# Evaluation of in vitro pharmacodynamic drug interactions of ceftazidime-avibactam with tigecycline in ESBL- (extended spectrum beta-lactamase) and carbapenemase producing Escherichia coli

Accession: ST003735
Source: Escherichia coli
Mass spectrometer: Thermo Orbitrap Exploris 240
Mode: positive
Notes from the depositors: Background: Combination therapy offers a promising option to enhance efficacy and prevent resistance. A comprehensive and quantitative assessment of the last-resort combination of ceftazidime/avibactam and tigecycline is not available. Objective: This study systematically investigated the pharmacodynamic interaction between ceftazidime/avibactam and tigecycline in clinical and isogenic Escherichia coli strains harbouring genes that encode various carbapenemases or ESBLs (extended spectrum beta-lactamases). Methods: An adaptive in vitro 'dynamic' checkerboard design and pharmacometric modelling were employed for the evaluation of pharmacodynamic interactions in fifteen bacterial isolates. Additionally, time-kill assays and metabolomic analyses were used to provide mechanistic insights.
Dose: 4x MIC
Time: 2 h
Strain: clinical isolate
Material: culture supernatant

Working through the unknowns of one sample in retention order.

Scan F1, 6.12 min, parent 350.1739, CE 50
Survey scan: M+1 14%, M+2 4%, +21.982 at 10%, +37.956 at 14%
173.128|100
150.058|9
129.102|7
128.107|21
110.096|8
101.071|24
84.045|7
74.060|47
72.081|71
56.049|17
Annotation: [M+H]+ of C14H27N3O5S; a weak lead is Thr-Val-Met, CSCCC(NC(=O)C(NC(=O)C(N)C(C)O)C(C)C)C(=O)O or something close to it. Likely class: Carboxylic acids and derivatives.
Structure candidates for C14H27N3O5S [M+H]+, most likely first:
  Thr-Val-Met, CSCCC(NC(=O)C(NC(=O)C(N)C(C)O)C(C)C)C(=O)O: 0.68
  Val-Thr-Met, CSCCC(NC(=O)C(NC(=O)C(N)C(C)C)C(C)O)C(=O)O: 0.05
  none of these: 0.27
Annotated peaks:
  56.049 C3H6N+
  72.081 C4H10N+
  74.060 C3H8NO+
  84.045 C4H6NO+
  101.071 C4H9N2O+
  110.096 C7H12N+
  128.107 C7H14NO+
  129.102 C6H13N2O+
  150.058 C5H12NO2S+
  173.128 C8H17N2O2+

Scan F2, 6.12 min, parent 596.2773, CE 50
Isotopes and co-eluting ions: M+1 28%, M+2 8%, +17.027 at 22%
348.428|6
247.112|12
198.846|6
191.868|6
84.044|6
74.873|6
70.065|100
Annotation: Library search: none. Formula candidates: C33H43NO7P+ 0.26. Fragments with one fitting formula: 84.044 C4H6NO+, 70.065 C4H8N+.

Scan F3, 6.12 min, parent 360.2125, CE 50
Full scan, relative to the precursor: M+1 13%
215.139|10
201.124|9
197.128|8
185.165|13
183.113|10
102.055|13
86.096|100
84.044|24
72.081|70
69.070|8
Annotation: [M+H]+ of C16H29N3O6; a weak lead is Glu-Val-Leu, CC(C)CC(NC(=O)C(NC(=O)C(N)CCC(=O)O)C(C)C)C(=O)O or something close to it. Likely class: Polypeptides.
Structure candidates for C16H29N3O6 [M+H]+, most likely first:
  Glu-Val-Ile, CCC(C)C(NC(=O)C(NC(=O)C(N)CCC(=O)O)C(C)C)C(=O)O: 0.30
  Glu-Val-Leu, CC(C)CC(NC(=O)C(NC(=O)C(N)CCC(=O)O)C(C)C)C(=O)O: 0.10
  none of these: 0.60
Annotated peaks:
  69.070 C5H9+
  72.081 C4H10N+
  84.044 C4H6NO+
  86.096 C5H12N+
  102.055 C4H8NO2+
  183.113 C9H15N2O2+
  185.165 C10H21N2O+
  197.128 C10H17N2O2+
  201.124 C9H17N2O3+
  215.139 C10H19N2O3+

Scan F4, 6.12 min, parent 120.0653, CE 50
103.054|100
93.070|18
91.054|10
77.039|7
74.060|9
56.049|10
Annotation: The ion is C4H10NO3+. The spectrum may be mixed.

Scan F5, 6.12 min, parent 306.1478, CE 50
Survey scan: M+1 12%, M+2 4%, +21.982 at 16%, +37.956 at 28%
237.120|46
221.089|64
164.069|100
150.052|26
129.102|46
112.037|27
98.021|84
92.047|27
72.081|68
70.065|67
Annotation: The ion is C12H24N3O4S+. This scan alone may not settle the call. Some main peaks are unassigned, so the spectrum may be mixed.

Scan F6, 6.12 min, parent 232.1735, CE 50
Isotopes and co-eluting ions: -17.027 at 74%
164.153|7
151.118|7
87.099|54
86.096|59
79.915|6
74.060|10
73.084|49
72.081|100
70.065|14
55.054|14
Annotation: [M+H]+ of C11H22N2O3; a weak lead is ValylIsoleucine, CCC(C)C(NC(=O)C(N)C(C)C)C(=O)O or something close to it. Likely class: Carboxylic acids and derivatives. The selected precursor is its M+1 isotope peak.

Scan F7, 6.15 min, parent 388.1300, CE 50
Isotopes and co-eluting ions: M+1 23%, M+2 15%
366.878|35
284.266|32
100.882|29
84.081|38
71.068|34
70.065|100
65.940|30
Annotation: The ion is C14H27KN3O5S+. Another ion of the same compound would help confirm this. Some main peaks are unassigned, so the spectrum may be mixed.

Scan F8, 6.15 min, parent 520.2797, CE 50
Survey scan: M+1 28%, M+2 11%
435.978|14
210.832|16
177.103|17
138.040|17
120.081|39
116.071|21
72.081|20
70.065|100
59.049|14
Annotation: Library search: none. Formula candidates: C30H38N3O5+ 0.43. Fragments with one fitting formula: 120.081 C8H10N+, 116.071 C5H10NO2+, 72.081 C4H10N+, 70.065 C4H8N+, 59.049 C3H7O+.
